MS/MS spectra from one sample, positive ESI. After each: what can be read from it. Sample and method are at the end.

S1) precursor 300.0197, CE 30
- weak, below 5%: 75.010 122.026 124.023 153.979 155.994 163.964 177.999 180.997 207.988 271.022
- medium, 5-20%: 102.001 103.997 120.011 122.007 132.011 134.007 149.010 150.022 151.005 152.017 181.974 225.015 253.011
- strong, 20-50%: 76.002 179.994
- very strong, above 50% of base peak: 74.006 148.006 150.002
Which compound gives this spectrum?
Ranked ion formulas (unconfirmed): C11H11ClN3O3S+, score 0.17; C8H14NO7S2+, score 0.13. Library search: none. Eluted at 335 s.

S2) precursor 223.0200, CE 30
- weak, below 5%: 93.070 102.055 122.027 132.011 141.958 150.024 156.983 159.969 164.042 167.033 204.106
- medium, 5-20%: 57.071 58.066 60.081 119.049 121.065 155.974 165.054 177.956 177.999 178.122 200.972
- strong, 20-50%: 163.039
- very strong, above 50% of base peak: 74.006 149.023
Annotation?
No formula scored well. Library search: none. The spectrum may be mixed. Eluted at 334 s.

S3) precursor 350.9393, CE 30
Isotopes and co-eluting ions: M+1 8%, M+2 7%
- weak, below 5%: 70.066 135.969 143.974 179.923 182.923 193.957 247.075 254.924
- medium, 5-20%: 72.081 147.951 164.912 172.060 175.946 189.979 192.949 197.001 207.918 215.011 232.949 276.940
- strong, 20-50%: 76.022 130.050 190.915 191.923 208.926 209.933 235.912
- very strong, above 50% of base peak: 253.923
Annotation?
Likely inorganic or metal-containing ion. Estimated probability 0.80. Eluted at 334 s.

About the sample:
Organism: Mus musculus
Instrument: Thermo Q Exactive Orbitrap
Study design: Mice underwent unilateral renal ischemia-reperfusion (UIR) or sham surgery, then received FG4592 or vehicle daily for 18 days. Kidney metabolomes at day 21 were compared to study the AKI to CKD transition and the effect of FG4592.
Method: positive mode
Time: day 21 after surgery
Treatment: unilateral ischemia-reperfusion (UIR)
Material: kidney
Strain: C57BL/6
Project: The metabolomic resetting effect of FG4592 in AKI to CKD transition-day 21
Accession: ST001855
